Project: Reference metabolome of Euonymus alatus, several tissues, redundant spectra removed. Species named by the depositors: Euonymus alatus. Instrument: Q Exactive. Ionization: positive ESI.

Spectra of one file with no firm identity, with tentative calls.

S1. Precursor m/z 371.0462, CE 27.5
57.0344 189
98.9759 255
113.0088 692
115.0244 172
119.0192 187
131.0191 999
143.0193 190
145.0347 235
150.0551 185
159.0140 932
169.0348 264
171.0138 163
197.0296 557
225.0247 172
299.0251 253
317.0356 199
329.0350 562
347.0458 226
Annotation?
No confident formula. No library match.

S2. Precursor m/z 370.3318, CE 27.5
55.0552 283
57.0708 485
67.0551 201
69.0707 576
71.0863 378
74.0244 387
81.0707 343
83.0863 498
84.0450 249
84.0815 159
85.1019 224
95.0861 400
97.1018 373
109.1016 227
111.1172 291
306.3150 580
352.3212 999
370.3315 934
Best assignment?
Likely formula C22H43NO3 ([M+H]+, ion C22H44NO3+). Estimated probability 0.82.
Peak assignments: 55.0552 C4H7+ | 57.0708 C4H9+ | 67.0551 C5H7+ | 69.0707 C5H9+ | 71.0863 C5H11+ | 74.0244 C2H4NO2+ | 81.0707 C6H9+ | 83.0863 C6H11+ | 84.0450 C4H6NO+ | 84.0815 C5H10N+ | 85.1019 C6H13+ | 95.0861 C7H11+ | 97.1018 C7H13+ | 109.1016 C8H13+ | 111.1172 C8H15+ | 352.3212 C22H42NO2+ | 370.3315 C22H44NO3+ precursor

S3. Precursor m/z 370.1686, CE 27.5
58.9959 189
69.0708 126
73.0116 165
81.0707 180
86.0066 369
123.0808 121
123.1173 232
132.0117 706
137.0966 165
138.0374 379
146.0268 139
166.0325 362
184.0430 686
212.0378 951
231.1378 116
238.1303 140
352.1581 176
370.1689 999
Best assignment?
Likely formula C18H27NO5S ([M+H]+, ion C18H28NO5S+). Estimated probability 0.82.
Peak assignments: 58.9959 C2H3S+ | 69.0708 C5H9+ | 73.0116 C3H5S+ | 81.0707 C6H9+ | 86.0066 C3H4NS+ | 123.0808 C8H11O+ | 123.1173 C9H15+ | 132.0117 C4H6NO2S+ | 137.0966 C9H13O+ | 138.0374 C7H8NS+ | 146.0268 C5H8NO2S+ | 166.0325 C8H8NOS+ | 184.0430 C8H10NO2S+ | 212.0378 C9H10NO3S+ | 231.1378 C15H19O2+ | 352.1581 C18H26NO4S+ | 370.1689 C18H28NO5S+ precursor

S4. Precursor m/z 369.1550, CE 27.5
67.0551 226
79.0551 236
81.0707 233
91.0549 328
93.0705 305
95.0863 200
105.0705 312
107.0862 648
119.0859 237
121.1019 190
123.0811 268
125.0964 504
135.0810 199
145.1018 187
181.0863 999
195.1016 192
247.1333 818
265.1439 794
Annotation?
Best ion formula, uncertain: C18H25O8+. Estimated probability 0.71.
Peak assignments: 67.0551 C5H7+ | 79.0551 C6H7+ | 81.0707 C6H9+ | 91.0549 C7H7+ | 93.0705 C7H9+ | 95.0863 C7H11+ | 105.0705 C8H9+ | 107.0862 C8H11+ | 119.0859 C9H11+ | 121.1019 C9H13+ | 123.0811 C8H11O+ | 125.0964 C8H13O+ | 135.0810 C9H11O+ | 145.1018 C11H13+ | 181.0863 C10H13O3+ | 195.1016 C11H15O3+ | 247.1333 C15H19O3+ | 265.1439 C15H21O4+

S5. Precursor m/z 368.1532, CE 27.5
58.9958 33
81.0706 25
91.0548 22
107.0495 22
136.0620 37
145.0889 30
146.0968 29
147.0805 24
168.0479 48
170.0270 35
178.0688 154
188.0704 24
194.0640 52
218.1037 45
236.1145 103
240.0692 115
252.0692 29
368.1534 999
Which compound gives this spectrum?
Best ion formula, uncertain: C18H26NO5S+. Estimated probability 0.59.
Peak assignments: 58.9958 C2H3S+ | 81.0706 C6H9+ | 91.0548 C7H7+ | 107.0495 C7H7O+ | 145.0889 C10H11N+• | 146.0968 C10H12N+ | 147.0805 C10H11O+ | 168.0479 C8H10NOS+ | 170.0270 C7H8NO2S+ | 178.0688 C10H12NS+ | 188.0704 C11H10NO2+ | 194.0640 C10H12NOS+ | 218.1037 C9H16NO5+ | 240.0692 C11H14NO3S+ | 252.0692 C12H14NO3S+ | 368.1534 C18H26NO5S+ precursor
Possible structures for C18H25NO5S [M+H]+ (probability): Estriol sulfamate, CC12CCC3c4ccc(OS(N)(=O)=O)cc4CCC3C1CC(O)C2O (0.38) | not listed (0.62)

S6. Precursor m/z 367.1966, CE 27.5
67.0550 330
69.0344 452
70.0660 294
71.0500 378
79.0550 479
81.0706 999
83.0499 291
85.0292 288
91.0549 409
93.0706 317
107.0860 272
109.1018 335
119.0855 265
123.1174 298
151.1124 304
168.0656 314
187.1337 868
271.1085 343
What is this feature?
Neutral losses: C6H12O6 to 187.1337. Small ions: 151.1124 C10H15O+, 123.1174 C9H15+, 119.0855 C9H11+, 109.1018 C8H13+, 107.0860 C8H11+, 93.0706 C7H9+, 91.0549 C7H7+, 85.0292 C4H5O2+, 83.0499 C5H7O+, 81.0706 C6H9+, 79.0550 C6H7+, 67.0550 C5H7+. Often a marker: 91.0549 (benzyl or tropylium); isomers are possible. No confident formula. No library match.

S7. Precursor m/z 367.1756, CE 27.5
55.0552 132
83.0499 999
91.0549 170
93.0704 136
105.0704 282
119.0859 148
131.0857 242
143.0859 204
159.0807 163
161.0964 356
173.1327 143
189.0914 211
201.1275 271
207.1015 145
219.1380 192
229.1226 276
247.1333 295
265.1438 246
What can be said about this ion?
Likely formula C19H26O7 ([M+H]+, ion C19H27O7+). Estimated probability 0.85.
Peak assignments: 55.0552 C4H7+ | 83.0499 C5H7O+ | 91.0549 C7H7+ | 93.0704 C7H9+ | 105.0704 C8H9+ | 119.0859 C9H11+ | 131.0857 C10H11+ | 143.0859 C11H11+ | 159.0807 C11H11O+ | 161.0964 C11H13O+ | 173.1327 C13H17+ | 189.0914 C12H13O2+ | 201.1275 C14H17O+ | 207.1015 C12H15O3+ | 219.1380 C14H19O2+ | 229.1226 C15H17O2+ | 247.1333 C15H19O3+ | 265.1438 C15H21O4+
Possible structures for C19H26O7 [M+H]+ (probability): Diacetoxyscirpenol, CC(=O)OCC12CCC(C)=CC1OC1C(O)C(OC(C)=O)C2(C)C12CO2 (0.17) | not listed (0.83)

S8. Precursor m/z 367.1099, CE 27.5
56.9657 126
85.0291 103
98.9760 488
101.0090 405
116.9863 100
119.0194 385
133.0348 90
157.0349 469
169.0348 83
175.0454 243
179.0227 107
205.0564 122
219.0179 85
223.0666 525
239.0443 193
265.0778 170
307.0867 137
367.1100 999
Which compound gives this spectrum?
Neutral losses: C6H10O5 to 205.0564. Small ions: 85.0291 C4H5O2+. No confident formula. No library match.

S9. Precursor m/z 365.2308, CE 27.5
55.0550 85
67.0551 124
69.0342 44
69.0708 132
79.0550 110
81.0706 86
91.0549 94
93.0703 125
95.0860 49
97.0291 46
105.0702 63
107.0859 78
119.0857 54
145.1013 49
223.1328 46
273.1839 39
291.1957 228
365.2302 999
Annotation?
Small ions: 145.1013 C11H13+, 119.0857 C9H11+, 107.0859 C8H11+, 105.0702 C8H9+, 97.0291 C5H5O2+, 95.0860 C7H11+, 93.0703 C7H9+, 91.0549 C7H7+, 81.0706 C6H9+, 79.0550 C6H7+, 69.0342 C4H5O+. Often a marker: 91.0549 (benzyl or tropylium); isomers are possible. No confident formula. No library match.

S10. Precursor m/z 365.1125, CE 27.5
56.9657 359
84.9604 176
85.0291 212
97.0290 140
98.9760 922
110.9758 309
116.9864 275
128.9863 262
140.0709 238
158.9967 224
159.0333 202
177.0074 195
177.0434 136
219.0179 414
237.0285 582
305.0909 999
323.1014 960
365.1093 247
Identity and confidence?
Likely calcium adduct ion: CaC13H25O9+. Estimated probability 0.72.

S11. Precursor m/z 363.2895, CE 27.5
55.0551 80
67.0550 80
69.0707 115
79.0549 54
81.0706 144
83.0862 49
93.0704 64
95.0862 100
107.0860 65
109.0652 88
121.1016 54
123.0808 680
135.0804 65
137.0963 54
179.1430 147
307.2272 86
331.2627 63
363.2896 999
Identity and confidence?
Tentatively methyl 11-(3,4-dimethyl-5-pentylfuran-2-yl)undec-10-enoate, CCCCCc1oc(C=CCCCCCCCCC(=O)OC)c(C)c1C or a related isomer (C23H38O3, [M+H]+). Estimated probability 0.54.
Peak assignments: 55.0551 C4H7+ | 67.0550 C5H7+ | 69.0707 C5H9+ | 79.0549 C6H7+ | 81.0706 C6H9+ | 83.0862 C6H11+ | 93.0704 C7H9+ | 95.0862 C7H11+ | 107.0860 C8H11+ | 109.0652 C7H9O+ | 121.1016 C9H13+ | 123.0808 C8H11O+ | 135.0804 C9H11O+ | 137.0963 C9H13O+ | 179.1430 C12H19O+ | 307.2272 C19H31O3+ | 363.2896 C23H39O3+ precursor
Possible structures for C23H38O3 [M+H]+ (probability): methyl 11-(3,4-dimethyl-5-pentylfuran-2-yl)undec-10-enoate, CCCCCc1oc(C=CCCCCCCCCC(=O)OC)c(C)c1C (0.54) | not listed (0.46)

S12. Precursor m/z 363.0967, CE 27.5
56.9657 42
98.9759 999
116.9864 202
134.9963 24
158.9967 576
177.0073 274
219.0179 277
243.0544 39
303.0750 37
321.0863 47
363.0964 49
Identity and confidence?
Likely calcium adduct ion: CaC13H23O9+. Estimated probability 0.58.

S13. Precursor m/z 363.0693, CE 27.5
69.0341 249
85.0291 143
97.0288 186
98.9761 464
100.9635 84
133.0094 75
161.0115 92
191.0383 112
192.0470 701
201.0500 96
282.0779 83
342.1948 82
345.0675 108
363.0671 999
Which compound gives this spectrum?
Small ions: 97.0288 C5H5O2+, 85.0291 C4H5O2+, 69.0341 C4H5O+. No confident formula. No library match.

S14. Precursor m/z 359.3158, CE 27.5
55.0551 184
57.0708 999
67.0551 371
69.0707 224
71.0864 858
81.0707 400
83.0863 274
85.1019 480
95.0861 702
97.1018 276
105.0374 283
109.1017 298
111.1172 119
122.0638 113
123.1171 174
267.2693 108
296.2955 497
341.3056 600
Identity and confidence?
Likely the lipid MG 18:0 (C21H42O4, [M+H]+). Estimated probability 0.73.
Peak assignments: 55.0551 C4H7+ | 57.0708 C4H9+ | 67.0551 C5H7+ | 69.0707 C5H9+ | 71.0864 C5H11+ | 81.0707 C6H9+ | 83.0863 C6H11+ | 85.1019 C6H13+ | 95.0861 C7H11+ | 97.1018 C7H13+ | 109.1017 C8H13+ | 111.1172 C8H15+ | 123.1171 C9H15+ | 267.2693 C18H35O+ | 341.3056 C21H41O3+

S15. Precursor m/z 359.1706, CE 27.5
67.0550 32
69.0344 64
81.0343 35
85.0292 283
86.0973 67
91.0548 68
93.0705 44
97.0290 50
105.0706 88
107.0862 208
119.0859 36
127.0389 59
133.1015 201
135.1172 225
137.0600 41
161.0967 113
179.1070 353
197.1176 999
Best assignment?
Tentatively CC1(C)CC(OC2OC(CO)C(O)C(O)C2O)CC2(C)OC(=O)C=C12 or a related isomer (C17H26O8, [M+H]+). Estimated probability 0.60.
Peak assignments: 69.0344 C4H5O+ | 85.0292 C4H5O2+ | 91.0548 C7H7+ | 93.0705 C7H9+ | 97.0290 C5H5O2+ | 105.0706 C8H9+ | 107.0862 C8H11+ | 127.0389 C6H7O3+ | 133.1015 C10H13+ | 135.1172 C10H15+ | 137.0600 C8H9O2+ | 161.0967 C11H13O+ | 179.1070 C11H15O2+ | 197.1176 C11H17O3+
Possible structures for C17H26O8 [M+H]+ (probability): CC1(C)CC(OC2OC(CO)C(O)C(O)C2O)CC2(C)OC(=O)C=C12 (0.60) | not listed (0.40)
